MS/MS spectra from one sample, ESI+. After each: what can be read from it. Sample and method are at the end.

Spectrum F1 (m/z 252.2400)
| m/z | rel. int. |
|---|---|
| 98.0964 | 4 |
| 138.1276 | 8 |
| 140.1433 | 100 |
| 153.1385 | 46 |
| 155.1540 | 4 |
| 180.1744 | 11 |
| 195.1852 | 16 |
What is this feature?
Unknown. tR 741 s.

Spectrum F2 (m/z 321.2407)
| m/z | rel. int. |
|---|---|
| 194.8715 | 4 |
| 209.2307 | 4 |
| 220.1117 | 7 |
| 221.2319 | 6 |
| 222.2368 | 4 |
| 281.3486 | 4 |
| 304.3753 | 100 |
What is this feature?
Ion formula probably C20H33O3+. A better scan would help confirm this. tR 768 s.

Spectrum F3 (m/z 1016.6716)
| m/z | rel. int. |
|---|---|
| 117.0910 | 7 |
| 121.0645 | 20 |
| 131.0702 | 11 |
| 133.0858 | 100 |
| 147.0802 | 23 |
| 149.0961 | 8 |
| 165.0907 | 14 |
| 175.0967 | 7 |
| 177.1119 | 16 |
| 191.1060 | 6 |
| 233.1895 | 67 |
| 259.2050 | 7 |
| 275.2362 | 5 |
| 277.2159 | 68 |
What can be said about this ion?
C50H98NO19+; most likely C50H94O19 as [M+NH4]+. No structure assigned. Confidence 0.73. tR 769 s.
Structure candidates for C50H94O19 [M+NH4]+, most likely first: CC(C)(C)CC(C)(C)c1ccc(OCCOCCOCCOCCOCCOCCOCCOCCOCCOCCOCCOCCOCCOCCOCCOCCOCCOCCO)cc1 0.30; CCCCCCCCc1ccc(OCCOCCOCCOCCOCCOCCOCCOCCOCCOCCOCCOCCOCCOCCOCCOCCOCCOCCO)cc1 0.28; none of these 0.42
Peak assignments: 277.2159 C18H29O2+; 275.2362 C19H31O+; 259.2050 C18H27O+; 233.1895 C16H25O+; 191.1060 C12H15O2+; 177.1119 C8H17O4+; 175.0967 C8H15O4+; 165.0907 C10H13O2+; 149.0961 C10H13O+; 147.0802 C10H11O+; 133.0858 C6H13O3+; 131.0702 C6H11O3+; 121.0645 C8H9O+; 117.0910 C6H13O2+

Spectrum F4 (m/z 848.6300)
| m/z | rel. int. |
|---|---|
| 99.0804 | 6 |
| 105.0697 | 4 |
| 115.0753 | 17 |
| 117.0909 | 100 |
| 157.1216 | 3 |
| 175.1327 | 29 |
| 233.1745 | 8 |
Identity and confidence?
[M+NH4]+ of C42H86O15, probably CC(O)COC(C)COC(C)COC(C)COC(C)COC(C)COC(C)COC(C)COC(C)COC(C)COC(C)COC(C)COC(C)COC(C)CO. Likely class: Organooxygen compounds. Confidence 0.77. tR 806 s.
Structure candidates for C42H86O15 [M+NH4]+, most likely first: CC(O)COC(C)COC(C)COC(C)COC(C)COC(C)COC(C)COC(C)COC(C)COC(C)COC(C)COC(C)COC(C)COC(C)CO 0.77; none of these 0.23
Peak assignments: 233.1745 C12H25O4+; 175.1327 C9H19O3+; 117.0909 C6H13O2+; 115.0753 C6H11O2+; 99.0804 C6H11O+

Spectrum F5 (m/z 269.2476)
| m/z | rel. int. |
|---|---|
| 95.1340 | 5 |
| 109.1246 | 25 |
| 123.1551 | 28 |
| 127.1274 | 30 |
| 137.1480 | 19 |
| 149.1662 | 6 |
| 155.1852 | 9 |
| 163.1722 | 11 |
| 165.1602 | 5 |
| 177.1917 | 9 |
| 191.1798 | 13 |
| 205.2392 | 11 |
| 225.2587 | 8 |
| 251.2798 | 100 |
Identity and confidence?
Ion formula probably C17H33O2+. A better scan would help confirm this. Much of the strong signal is not assigned to this ion. tR 809 s.

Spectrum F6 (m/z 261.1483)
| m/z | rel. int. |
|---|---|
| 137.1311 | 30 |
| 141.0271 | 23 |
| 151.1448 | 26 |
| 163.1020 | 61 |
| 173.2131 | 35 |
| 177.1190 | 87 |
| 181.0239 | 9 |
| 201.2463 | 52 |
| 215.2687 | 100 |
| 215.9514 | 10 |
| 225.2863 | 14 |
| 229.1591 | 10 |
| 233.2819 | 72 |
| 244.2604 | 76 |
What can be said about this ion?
Ion formula probably C16H21O3+. A better scan would help confirm this. Much of the strong signal is not assigned to this ion. tR 812 s.

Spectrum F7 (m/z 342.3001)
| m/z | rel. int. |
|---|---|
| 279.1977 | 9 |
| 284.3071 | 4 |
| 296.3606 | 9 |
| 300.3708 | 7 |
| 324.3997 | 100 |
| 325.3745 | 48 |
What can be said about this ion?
Ion formula C20H40NO3+; adduct and structure open. A better scan would help confirm this. Much of the strong signal is not assigned to this ion. tR 839 s.

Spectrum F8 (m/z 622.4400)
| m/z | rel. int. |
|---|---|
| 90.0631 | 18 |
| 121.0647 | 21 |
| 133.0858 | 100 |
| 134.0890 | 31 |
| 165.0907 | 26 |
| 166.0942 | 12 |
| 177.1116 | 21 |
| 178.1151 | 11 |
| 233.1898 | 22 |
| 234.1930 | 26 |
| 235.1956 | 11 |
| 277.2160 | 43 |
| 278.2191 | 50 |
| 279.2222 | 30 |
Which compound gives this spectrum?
Ion formula probably C32H62NO10+. What was isolated is the M+2 isotope of that ion. Confidence 0.61. tR 846 s.

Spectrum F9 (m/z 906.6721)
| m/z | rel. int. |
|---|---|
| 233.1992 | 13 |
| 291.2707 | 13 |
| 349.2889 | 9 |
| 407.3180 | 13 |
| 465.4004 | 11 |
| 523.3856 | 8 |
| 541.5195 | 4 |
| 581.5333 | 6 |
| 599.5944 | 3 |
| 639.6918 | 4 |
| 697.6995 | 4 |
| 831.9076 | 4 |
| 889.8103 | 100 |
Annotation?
Ion formula C45H96NO16+; adduct and structure open. A better scan would help confirm this. Much of the strong signal is not assigned to this ion. tR 883 s.

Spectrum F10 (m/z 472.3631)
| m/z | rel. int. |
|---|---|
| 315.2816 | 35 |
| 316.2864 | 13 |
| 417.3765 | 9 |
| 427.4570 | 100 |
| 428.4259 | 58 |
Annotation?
Ion formula probably C26H50NO6+. A better scan would help confirm this. Much of the strong signal is not assigned to this ion. tR 917 s.

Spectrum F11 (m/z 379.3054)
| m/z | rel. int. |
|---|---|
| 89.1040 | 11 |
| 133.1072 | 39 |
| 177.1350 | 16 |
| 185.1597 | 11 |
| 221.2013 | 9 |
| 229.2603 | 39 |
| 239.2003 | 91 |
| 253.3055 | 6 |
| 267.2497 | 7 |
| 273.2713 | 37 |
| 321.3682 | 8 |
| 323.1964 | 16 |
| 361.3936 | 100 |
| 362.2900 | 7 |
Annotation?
Ion formula C20H43O6+; adduct and structure open. A better scan would help confirm this. Much of the strong signal is not assigned to this ion. tR 917 s.

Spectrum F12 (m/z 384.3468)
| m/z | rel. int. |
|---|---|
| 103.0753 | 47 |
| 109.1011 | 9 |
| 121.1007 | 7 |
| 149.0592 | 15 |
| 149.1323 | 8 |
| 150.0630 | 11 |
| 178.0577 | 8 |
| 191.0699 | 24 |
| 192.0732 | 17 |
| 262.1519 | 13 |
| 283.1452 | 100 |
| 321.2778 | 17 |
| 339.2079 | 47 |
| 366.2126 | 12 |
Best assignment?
Ion formula probably C23H46NO3+. A better scan would help confirm this. tR 991 s.

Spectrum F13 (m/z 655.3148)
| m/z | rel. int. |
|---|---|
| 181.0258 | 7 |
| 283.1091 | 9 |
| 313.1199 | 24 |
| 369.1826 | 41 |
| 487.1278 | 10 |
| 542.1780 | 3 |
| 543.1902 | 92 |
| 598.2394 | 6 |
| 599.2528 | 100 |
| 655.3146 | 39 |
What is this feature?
Neutral losses: C4H8 to 599.2528. Formula candidates: C40H44N2NaO5+ (score 0.19, explains 98%). tR 1002 s.

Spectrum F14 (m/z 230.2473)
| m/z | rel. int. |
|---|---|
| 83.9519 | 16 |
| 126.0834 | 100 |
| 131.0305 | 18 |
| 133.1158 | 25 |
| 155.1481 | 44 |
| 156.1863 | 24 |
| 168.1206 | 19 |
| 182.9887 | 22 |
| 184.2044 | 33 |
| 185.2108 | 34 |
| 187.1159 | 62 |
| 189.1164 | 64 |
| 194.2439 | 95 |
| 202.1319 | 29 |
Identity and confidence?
Ion formula C14H32NO+; adduct and structure open. Much of the strong signal is not assigned to this ion. tR 1020 s.

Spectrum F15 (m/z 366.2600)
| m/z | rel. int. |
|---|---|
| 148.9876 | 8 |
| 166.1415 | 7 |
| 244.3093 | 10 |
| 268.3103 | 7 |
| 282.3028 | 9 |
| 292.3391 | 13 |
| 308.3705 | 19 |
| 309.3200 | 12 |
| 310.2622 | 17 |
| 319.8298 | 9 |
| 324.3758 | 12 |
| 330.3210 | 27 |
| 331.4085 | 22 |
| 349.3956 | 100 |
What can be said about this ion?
Ion formula probably C21H36NO4+. A better scan would help confirm this. tR 1026 s.

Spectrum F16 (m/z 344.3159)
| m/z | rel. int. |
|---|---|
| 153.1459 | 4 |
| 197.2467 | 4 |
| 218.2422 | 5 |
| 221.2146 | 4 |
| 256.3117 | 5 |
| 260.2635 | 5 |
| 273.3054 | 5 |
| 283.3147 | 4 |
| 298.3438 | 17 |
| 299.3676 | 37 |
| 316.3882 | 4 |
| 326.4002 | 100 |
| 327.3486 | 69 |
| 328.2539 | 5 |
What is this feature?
Ion formula probably C20H42NO3+. A better scan would help confirm this. Much of the strong signal is not assigned to this ion. tR 1048 s.

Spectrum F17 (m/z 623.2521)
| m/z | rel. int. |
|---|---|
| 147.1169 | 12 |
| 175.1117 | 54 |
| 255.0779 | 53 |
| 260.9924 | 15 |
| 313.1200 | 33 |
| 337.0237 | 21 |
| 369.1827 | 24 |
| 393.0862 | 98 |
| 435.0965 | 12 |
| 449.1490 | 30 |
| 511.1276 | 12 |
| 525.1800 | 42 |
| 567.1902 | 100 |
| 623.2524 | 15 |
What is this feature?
Neutral losses: C4H8 to 567.1902. Low-mass fragments fit 147.1169 C11H15+. tR 1080 s.

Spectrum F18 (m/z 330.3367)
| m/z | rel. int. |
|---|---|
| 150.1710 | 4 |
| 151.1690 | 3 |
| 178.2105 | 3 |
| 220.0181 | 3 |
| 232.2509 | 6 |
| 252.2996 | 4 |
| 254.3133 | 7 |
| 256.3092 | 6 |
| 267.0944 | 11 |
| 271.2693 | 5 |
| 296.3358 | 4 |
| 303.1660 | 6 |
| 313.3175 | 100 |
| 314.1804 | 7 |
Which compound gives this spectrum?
Ion formula probably C20H44NO2+. A better scan would help confirm this. Much of the strong signal is not assigned to this ion. tR 1082 s.

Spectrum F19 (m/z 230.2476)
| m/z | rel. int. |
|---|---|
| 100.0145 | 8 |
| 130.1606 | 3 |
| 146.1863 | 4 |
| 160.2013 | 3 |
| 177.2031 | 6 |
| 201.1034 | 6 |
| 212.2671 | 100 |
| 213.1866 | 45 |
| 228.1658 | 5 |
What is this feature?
Ion formula probably C14H32NO+. Much of the strong signal is not assigned to this ion. tR 1084 s.

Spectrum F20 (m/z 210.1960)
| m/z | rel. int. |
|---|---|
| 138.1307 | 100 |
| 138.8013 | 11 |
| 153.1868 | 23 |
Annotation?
Ion formula C12H24N3+; adduct and structure open. A better scan would help confirm this. Much of the strong signal is not assigned to this ion. tR 1145 s.

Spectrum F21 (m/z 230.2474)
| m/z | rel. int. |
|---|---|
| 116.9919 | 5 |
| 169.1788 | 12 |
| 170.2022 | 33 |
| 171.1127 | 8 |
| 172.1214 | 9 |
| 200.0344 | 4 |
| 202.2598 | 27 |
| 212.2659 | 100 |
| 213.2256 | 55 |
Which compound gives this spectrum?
Ion formula C14H32NO+; adduct and structure open. Much of the strong signal is not assigned to this ion. tR 1147 s.

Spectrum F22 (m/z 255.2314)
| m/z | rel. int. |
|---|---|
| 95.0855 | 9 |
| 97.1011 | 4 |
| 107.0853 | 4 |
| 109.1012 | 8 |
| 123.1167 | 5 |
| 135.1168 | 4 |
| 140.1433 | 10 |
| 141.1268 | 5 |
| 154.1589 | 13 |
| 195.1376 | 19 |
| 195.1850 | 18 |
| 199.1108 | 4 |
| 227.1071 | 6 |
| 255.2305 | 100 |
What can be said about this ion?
C16H31O2+; most likely C16H30O2 as [M+H]+. No structure assigned. tR 1148 s.

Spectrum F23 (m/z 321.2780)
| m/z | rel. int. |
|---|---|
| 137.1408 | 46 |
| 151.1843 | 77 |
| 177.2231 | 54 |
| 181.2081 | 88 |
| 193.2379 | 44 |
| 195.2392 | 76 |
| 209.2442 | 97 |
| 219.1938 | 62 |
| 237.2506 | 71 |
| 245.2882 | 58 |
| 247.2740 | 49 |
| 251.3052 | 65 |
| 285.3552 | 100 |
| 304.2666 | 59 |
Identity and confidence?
Ion formula probably C21H37O2+. A better scan would help confirm this. tR 1173 s.

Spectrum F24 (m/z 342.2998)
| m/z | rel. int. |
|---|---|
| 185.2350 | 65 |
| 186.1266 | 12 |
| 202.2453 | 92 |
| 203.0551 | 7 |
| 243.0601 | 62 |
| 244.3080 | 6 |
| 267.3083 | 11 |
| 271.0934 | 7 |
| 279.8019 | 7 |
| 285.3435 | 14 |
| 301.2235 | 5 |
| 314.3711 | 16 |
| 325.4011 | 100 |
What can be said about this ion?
Ion formula C20H40NO3+; adduct and structure open. A better scan would help confirm this. Much of the strong signal is not assigned to this ion. tR 1203 s.

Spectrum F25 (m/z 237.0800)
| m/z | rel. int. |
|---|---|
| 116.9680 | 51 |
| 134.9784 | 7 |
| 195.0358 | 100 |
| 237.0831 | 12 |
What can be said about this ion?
Reads as calcium adduct ion (CaC8H21O3S+). Confidence 0.93. tR 1207 s.

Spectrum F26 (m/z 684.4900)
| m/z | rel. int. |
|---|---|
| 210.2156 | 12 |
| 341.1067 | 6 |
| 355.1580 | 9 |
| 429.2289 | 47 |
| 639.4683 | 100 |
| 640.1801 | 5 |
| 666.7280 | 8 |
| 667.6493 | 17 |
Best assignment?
Reads as siloxane background ion. A better scan would help confirm this. Confidence 0.93. tR 1211 s.

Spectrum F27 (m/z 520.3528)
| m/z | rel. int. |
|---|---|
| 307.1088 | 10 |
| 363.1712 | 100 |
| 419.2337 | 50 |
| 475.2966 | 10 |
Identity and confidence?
Tentatively bis(2,4-ditert-butylphenyl) ethyl phosphate, CCOP(=O)(Oc1ccc(C(C)(C)C)cc1C(C)(C)C)Oc1ccc(C(C)(C)C)cc1C(C)(C)C (C30H47O4P, [M+NH4]+). Confidence 0.63. tR 1221 s.
Structure candidates for C30H47O4P [M+NH4]+, most likely first: bis(2,4-ditert-butylphenyl) ethyl phosphate, CCOP(=O)(Oc1ccc(C(C)(C)C)cc1C(C)(C)C)Oc1ccc(C(C)(C)C)cc1C(C)(C)C 0.63; none of these 0.37
Peak assignments: 475.2966 C28H44O4P+ loss of C2H7N; 419.2337 C24H36O4P+; 363.1712 C20H28O4P+; 307.1088 C16H20O4P+

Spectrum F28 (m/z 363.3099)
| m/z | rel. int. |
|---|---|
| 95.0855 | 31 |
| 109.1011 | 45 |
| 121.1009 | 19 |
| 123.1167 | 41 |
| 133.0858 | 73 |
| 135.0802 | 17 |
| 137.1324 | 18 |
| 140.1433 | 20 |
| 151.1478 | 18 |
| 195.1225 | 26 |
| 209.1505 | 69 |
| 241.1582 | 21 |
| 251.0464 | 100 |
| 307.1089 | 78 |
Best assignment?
C20H43O5+; most likely C20H42O5 as [M+H]+. No structure assigned. A better scan would help confirm this. Confidence 0.74. tR 1242 s.
Structure candidates for C20H42O5 [M+H]+, most likely first: 3,6,9,12-Tetraoxatetracosan-1-ol, CCCCCCCCCCCCOCCOCCOCCOCCO 0.11; 2-[2-[2-[2-(2-methylundecoxy)ethoxy]ethoxy]ethoxy]ethanol, CCCCCCCCCC(C)COCCOCCOCCOCCO 0.06; 2-[2-[2-(2-dodecan-5-yloxyethoxy)ethoxy]ethoxy]ethanol, CCCCCCCC(CCCC)OCCOCCOCCOCCO 0.04; 2-[2-[2-[2-(3-methylundecoxy)ethoxy]ethoxy]ethoxy]ethanol, CCCCCCCCC(C)CCOCCOCCOCCOCCO 0.03; 2-[2-[2-[2-(5-methylundecoxy)ethoxy]ethoxy]ethoxy]ethanol, CCCCCCC(C)CCCCOCCOCCOCCOCCO 0.03; none of these 0.73
Peak assignments: 195.1225 C8H19O5+; 151.1478 C11H19+; 137.1324 C10H17+; 135.0802 C9H11O+; 123.1167 C9H15+; 121.1009 C9H13+; 109.1011 C8H13+; 95.0855 C7H11+

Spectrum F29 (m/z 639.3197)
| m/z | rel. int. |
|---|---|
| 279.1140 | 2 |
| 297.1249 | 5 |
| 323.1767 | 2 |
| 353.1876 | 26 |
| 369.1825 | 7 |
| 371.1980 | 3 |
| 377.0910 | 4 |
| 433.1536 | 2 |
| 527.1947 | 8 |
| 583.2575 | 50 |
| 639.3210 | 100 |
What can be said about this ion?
Neutral losses: C4H8 to 583.2575. Formula candidates: C42H43N2O4+ (score 0.15, explains 95%). tR 1256 s.

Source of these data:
Species: Homo sapiens
Instrument: LTQ Orbitrap Velos
Run details: treatment: icMERS-CoV infection; time: 36 h; method: lipidomics LC-MS/MS positive mode, HSS T3 column, LTQ Orbitrap Velos; material: primary human airway epithelial cells
Data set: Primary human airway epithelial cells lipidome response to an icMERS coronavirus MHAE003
